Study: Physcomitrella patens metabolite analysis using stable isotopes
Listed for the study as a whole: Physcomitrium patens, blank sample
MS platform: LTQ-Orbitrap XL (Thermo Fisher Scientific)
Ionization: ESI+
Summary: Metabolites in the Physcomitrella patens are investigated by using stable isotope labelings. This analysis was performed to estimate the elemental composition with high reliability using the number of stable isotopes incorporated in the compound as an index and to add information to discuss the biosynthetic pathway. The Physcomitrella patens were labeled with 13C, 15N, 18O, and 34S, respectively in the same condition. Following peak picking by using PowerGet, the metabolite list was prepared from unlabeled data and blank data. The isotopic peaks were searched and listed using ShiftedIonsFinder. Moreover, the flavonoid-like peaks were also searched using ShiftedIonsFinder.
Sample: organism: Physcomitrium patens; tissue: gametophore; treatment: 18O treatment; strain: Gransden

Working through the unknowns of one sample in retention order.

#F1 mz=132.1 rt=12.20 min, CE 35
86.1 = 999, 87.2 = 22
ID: Ion formula probably C6H14NO2+. A better scan would help confirm this.

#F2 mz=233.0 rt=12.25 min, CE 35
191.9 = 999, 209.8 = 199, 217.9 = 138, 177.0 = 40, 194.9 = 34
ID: Reads as inorganic or metal-containing ion. (p = 0.80)

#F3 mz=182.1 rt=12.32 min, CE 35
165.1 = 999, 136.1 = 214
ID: Ion formula probably C9H12NO3+.
